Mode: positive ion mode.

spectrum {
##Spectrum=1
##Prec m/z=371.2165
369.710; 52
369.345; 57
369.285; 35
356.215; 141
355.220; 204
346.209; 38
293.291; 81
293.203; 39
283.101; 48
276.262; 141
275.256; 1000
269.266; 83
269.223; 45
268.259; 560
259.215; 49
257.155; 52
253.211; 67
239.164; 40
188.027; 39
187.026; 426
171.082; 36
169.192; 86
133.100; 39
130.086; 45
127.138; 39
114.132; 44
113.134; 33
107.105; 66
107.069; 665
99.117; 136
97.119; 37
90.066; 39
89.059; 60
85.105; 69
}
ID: Small ions: 107.069 C4H11O3+, 99.117 C7H15+, 89.059 C4H9O2+. Retention time: 5.6 min.

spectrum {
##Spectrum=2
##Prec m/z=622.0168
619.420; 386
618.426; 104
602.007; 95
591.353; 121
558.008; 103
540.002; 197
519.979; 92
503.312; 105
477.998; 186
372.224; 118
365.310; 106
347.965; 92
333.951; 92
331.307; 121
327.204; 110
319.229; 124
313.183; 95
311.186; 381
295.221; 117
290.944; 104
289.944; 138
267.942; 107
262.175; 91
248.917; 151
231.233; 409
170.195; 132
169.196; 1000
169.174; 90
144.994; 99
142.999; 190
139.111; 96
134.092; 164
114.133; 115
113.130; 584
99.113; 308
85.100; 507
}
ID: Small ions: 169.196 C12H25+, 85.100 C6H13+. Retention time: 5.6 min.

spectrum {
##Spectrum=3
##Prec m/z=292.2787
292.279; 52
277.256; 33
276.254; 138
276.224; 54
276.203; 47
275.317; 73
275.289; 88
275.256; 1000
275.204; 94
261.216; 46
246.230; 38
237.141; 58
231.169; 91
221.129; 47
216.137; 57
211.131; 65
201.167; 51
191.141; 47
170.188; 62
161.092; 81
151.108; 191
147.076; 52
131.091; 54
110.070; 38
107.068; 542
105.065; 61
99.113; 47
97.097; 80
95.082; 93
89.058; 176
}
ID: Small ions: 89.058 C4H9O2+. Commonly read as 89.058 (polyethylene glycol unit), though other structures fit. Retention time: 5.7 min.

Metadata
Source: Homo sapiens
Acquired on: maXis
Preparation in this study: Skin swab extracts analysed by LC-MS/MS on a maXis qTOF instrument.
Run details: material: skin swab extract
Data set: skin swabs
